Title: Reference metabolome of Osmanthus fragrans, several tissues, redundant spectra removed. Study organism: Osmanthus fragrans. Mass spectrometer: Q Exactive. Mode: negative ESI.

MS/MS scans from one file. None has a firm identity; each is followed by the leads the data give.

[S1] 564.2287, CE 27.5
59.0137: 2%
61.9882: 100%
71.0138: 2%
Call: Candidate ion formulas, none certain: C24H38NO14- (score 0.42, explains 92%).

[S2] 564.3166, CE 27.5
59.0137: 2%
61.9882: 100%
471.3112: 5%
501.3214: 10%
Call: Candidate ion formulas, none certain: C23H51NO12P- (score 0.26, explains 100%).

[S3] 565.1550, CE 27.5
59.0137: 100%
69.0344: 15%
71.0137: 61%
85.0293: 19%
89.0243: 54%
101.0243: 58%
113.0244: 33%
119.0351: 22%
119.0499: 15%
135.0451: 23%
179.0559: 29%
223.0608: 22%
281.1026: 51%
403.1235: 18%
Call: By mass alone: 119.0351 C4H7O4-, 113.0244 C5H5O3-, 101.0243 C4H5O3-, 89.0243 C3H5O3-, 85.0293 C4H5O2-, 71.0137 C3H3O2-, 69.0344 C4H5O-, 59.0137 C2H3O2-.

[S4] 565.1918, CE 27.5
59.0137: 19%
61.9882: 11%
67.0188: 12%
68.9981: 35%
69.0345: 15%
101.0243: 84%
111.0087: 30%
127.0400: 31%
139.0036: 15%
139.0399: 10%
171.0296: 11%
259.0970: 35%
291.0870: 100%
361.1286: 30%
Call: Ion formula probably C27H33O13-. Class: Prenol lipids. (p = 0.75).
Assigned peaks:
171.0296: C7H7O5-
139.0399: C7H7O3-
127.0400: C6H7O3-
111.0087: C5H3O3-
101.0243: C4H5O3-
69.0345: C4H5O-
68.9981: C3HO2-
67.0188: C4H3O-
59.0137: C2H3O2-

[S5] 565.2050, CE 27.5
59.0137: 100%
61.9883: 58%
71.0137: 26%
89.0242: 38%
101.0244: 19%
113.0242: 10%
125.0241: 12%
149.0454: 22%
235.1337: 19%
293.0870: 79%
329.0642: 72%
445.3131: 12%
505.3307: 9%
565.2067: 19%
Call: Candidate ion formulas, none certain: C27H37N2O7S2- (score 0.12, explains 89%). By mass alone: 113.0242 C5H5O3-, 101.0244 C4H5O3-, 89.0242 C3H5O3-, 71.0137 C3H3O2-, 59.0137 C2H3O2-.

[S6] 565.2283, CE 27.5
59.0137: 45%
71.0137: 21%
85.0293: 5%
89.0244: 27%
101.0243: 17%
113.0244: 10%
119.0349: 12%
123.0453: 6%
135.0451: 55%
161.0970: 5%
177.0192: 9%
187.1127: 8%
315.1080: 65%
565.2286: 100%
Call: Ion formula probably C28H37O12-. (p = 0.77).
Assigned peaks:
565.2286: C28H37O12- (precursor)
187.1127: C13H15O-
177.0192: C9H5O4-
161.0970: C11H13O-
135.0451: C8H7O2-
123.0453: C7H7O2-
119.0349: C4H7O4-
113.0244: C5H5O3-
101.0243: C4H5O3-
89.0244: C3H5O3-
85.0293: C4H5O2-
71.0137: C3H3O2-
59.0137: C2H3O2-

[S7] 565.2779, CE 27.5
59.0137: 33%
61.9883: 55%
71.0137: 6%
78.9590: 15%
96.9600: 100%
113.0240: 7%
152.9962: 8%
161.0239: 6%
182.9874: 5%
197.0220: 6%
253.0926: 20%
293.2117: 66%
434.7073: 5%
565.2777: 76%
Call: Ion formula probably C27H46ClO10-.

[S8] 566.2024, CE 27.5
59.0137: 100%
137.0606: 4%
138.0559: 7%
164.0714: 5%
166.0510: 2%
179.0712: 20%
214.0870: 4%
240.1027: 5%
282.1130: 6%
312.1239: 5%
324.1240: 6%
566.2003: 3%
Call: By mass alone: 138.0559 C7H8NO2-, 59.0137 C2H3O2-.

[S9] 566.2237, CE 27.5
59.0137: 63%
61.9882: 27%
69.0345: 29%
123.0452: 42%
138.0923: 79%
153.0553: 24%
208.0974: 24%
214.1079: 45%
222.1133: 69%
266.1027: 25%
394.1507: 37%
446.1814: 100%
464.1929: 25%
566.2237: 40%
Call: By mass alone: 138.0923 C8H12NO-, 123.0452 C7H7O2-, 69.0345 C4H5O-, 59.0137 C2H3O2-.

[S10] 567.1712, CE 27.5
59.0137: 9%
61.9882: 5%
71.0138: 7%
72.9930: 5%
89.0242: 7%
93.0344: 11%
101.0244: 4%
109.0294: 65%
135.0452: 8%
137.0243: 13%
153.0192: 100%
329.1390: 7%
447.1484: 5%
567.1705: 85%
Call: Ion C26H31O14-, likely [M-H]- of C26H32O14; structure open. (p = 0.83).
Assigned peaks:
567.1705: C26H31O14- (precursor)
153.0192: C7H5O4-
137.0243: C7H5O3-
135.0452: C8H7O2-
109.0294: C6H5O2-
101.0244: C4H5O3-
93.0344: C6H5O-
89.0242: C3H5O3-
72.9930: C2HO3-
71.0138: C3H3O2-
59.0137: C2H3O2-

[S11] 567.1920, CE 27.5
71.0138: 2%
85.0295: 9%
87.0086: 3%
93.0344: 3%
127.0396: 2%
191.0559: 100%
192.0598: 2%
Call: Candidate ion formulas, none certain: C23H35O16- (score 0.29, explains 90%). By mass alone: 85.0295 C4H5O2-.

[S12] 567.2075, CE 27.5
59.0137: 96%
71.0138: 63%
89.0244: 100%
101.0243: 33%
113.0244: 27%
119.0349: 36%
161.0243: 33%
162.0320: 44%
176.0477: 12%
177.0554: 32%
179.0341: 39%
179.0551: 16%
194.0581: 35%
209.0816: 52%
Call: Tentatively Citrusin B, COc1cc(C(O)C(CO)Oc2c(OC)cc(C=CCO)cc2OC)ccc1OC1OC(CO)C(O)C(O)C1O or a related isomer (C27H36O13, [M-H]-). (p = 0.50).
Assigned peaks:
209.0816: C11H13O4-
194.0581: C10H10O4-•
177.0554: C10H9O3-
176.0477: C10H8O3-•
162.0320: C9H6O3-•
161.0243: C9H5O3-
119.0349: C4H7O4-
113.0244: C5H5O3-
101.0243: C4H5O3-
89.0244: C3H5O3-
71.0138: C3H3O2-
59.0137: C2H3O2-

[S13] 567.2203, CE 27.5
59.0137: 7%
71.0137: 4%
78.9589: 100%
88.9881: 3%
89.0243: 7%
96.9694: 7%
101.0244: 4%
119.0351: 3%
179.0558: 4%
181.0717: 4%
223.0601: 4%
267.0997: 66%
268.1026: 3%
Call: By mass alone: 89.0243 C3H5O3-, 59.0137 C2H3O2-.

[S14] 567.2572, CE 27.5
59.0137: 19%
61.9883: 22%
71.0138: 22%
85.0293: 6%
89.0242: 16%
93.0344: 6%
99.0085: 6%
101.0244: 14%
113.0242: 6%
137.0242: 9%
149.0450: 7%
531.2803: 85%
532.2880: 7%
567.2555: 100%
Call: Precursor loses HCl to 531.2803. By mass alone: 113.0242 C5H5O3-, 101.0244 C4H5O3-, 99.0085 C4H3O3-, 93.0344 C6H5O-, 89.0242 C3H5O3-, 85.0293 C4H5O2-, 71.0138 C3H3O2-, 59.0137 C2H3O2-.

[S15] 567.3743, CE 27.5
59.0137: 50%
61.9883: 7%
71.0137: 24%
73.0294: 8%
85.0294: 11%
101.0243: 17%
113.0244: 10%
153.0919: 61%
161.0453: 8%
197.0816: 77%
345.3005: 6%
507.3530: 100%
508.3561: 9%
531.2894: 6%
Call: Ion C28H55O11-, likely [M+CH3COO]- of C26H52O9; structure open. (p = 0.77).
Candidates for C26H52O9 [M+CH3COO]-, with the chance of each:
CCCCCCCCCCCCCCOCCOCCOCCOC1OC(CO)C(O)C(O)C1O (in silico): 0.10
none of these: 0.90
Assigned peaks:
197.0816: C10H13O4-
161.0453: C6H9O5-
153.0919: C9H13O2-
113.0244: C5H5O3-
101.0243: C4H5O3-
85.0294: C4H5O2-
73.0294: C3H5O2-
71.0137: C3H3O2-
59.0137: C2H3O2-

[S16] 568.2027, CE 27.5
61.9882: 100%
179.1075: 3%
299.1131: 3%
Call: Not annotated.

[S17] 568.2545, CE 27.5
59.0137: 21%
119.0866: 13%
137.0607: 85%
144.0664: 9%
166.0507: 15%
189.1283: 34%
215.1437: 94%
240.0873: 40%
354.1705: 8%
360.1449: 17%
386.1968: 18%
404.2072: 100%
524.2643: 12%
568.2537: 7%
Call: Precursor loses CO2 to 524.2643. By mass alone: 144.0664 C6H10NO3-, 119.0866 C9H11-, 59.0137 C2H3O2-.

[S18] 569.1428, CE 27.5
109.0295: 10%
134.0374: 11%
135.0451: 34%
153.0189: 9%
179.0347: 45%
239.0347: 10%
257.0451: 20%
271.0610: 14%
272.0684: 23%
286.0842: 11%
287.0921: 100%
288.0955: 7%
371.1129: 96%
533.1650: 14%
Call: Ion C26H30ClO12-, likely [M+Cl]- of C26H30O12; structure open. (p = 0.95).
Assigned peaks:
371.1129: C14H24ClO9- (C12H6O3 lost)
271.0610: C15H11O5-
179.0347: C9H7O4-
153.0189: C7H5O4-
135.0451: C8H7O2-
134.0374: C8H6O2-•
109.0295: C6H5O2-

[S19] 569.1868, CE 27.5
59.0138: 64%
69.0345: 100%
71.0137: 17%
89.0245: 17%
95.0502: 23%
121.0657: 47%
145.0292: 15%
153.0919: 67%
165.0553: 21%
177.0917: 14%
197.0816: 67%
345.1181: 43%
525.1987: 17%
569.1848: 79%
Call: Precursor loses CO2 to 525.1987. By mass alone: 121.0657 C8H9O-, 95.0502 C6H7O-, 89.0245 C3H5O3-, 71.0137 C3H3O2-, 69.0345 C4H5O-, 59.0138 C2H3O2-.

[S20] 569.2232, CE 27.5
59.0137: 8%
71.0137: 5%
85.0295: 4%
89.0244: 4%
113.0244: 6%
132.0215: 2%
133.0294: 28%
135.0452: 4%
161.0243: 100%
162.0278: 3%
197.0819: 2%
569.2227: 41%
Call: Candidate ion formulas, none certain: C27H37O13- (score 0.75, explains 90%). Under C27H37O13-: fragment formulas: 161.0243 C9H5O3-, 133.0294 C8H5O2-, 113.0244 C5H5O3-, 71.0137 C3H3O2-, 59.0137 C2H3O2-.

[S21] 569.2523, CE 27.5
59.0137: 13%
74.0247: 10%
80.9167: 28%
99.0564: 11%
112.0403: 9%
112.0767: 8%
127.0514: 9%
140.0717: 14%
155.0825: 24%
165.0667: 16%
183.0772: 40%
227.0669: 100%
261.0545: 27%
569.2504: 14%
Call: Candidate ion formulas, none certain: C31H33N6O5- (score 0.12, explains 88%). By mass alone: 140.0717 C7H10NO2-, 127.0514 C5H7N2O2-, 112.0767 C6H10NO-, 112.0403 C5H6NO2-, 99.0564 C4H7N2O-, 74.0247 C2H4NO2-, 59.0137 C2H3O2-.

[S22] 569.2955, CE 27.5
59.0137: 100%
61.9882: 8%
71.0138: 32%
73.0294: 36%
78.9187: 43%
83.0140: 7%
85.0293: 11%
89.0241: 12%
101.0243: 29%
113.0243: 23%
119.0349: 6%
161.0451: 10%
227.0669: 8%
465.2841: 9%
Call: [M-H]- of C29H46O11; probably C=C1C(OC2OC(CO)C(O)C(O)C2O)CC2C(C)(C)C(O)CCC2(C)C1CCC(C)=CCOC(=O)CC(=O)O or a near isomer. Class: Prenol lipids. (p = 0.76).
Candidates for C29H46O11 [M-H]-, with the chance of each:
C=C1C(OC2OC(CO)C(O)C(O)C2O)CC2C(C)(C)C(O)CCC2(C)C1CCC(C)=CCOC(=O)CC(=O)O: 0.76
none of these: 0.24
Assigned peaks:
161.0451: C6H9O5-
119.0349: C4H7O4-
113.0243: C5H5O3-
101.0243: C4H5O3-
89.0241: C3H5O3-
85.0293: C4H5O2-
83.0140: C4H3O2-
73.0294: C3H5O2-
71.0138: C3H3O2-
59.0137: C2H3O2-

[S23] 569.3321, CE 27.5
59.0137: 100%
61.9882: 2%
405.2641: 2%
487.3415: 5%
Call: Candidate ion formulas, none certain: C24H50N4O9P- (score 0.08, explains 93%). By mass alone: 59.0137 C2H3O2-.

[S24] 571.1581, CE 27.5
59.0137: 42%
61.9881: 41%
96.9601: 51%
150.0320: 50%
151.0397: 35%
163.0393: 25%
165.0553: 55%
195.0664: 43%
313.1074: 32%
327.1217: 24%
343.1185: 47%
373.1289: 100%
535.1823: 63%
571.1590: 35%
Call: Ion formula probably C26H32ClO12-. (p = 0.81).
Assigned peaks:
571.1590: C26H32ClO12- (precursor)
535.1823: C26H31O12- (HCl lost)
327.1217: C13H24ClO7-
313.1074: C12H22ClO7-
195.0664: C10H11O4-
165.0553: C9H9O3-
151.0397: C8H7O3-
150.0320: C8H6O3-•
59.0137: C2H3O2-

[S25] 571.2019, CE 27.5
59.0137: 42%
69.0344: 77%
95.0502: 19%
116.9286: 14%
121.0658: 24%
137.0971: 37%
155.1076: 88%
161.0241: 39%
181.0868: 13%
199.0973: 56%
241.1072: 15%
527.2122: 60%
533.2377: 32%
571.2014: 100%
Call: Precursor loses CO2 to 527.2122. By mass alone: 137.0971 C9H13O-, 121.0658 C8H9O-, 95.0502 C6H7O-, 69.0344 C4H5O-, 59.0137 C2H3O2-.

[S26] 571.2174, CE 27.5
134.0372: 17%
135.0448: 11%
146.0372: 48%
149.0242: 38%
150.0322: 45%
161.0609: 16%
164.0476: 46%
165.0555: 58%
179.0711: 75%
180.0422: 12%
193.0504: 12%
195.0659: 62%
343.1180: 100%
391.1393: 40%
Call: The ion is C30H35O11-. (p = 1.00).
Assigned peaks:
195.0659: C10H11O4-
193.0504: C10H9O4-
179.0711: C10H11O3-
165.0555: C9H9O3-
164.0476: C9H8O3-•
161.0609: C10H9O2-
150.0322: C8H6O3-•
149.0242: C8H5O3-
146.0372: C9H6O2-•
135.0448: C8H7O2-
134.0372: C8H6O2-•

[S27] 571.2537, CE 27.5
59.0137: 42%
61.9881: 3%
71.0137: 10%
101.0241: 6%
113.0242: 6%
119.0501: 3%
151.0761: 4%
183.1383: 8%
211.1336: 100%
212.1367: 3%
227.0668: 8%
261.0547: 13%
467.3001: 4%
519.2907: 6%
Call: By mass alone: 113.0242 C5H5O3-, 101.0241 C4H5O3-, 71.0137 C3H3O2-, 59.0137 C2H3O2-.

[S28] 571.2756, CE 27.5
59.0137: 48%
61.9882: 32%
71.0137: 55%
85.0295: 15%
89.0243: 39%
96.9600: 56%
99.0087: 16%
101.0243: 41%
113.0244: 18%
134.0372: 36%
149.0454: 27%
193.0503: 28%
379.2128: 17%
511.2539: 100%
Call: The ion is C28H43O12-. (p = 0.97).
Assigned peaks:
379.2128: C21H31O6- (C7H12O6 lost)
193.0503: C10H9O4-
149.0454: C5H9O5-
134.0372: C8H6O2-•
113.0244: C5H5O3-
101.0243: C4H5O3-
99.0087: C4H3O3-
89.0243: C3H5O3-
85.0295: C4H5O2-
71.0137: C3H3O2-
59.0137: C2H3O2-

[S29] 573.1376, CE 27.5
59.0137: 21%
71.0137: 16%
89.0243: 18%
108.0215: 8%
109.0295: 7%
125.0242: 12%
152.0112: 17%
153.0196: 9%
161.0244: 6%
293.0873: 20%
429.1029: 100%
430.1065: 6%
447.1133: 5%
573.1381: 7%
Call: Ion C25H30ClO13-, likely [M+Cl]- of C25H30O13; structure open.
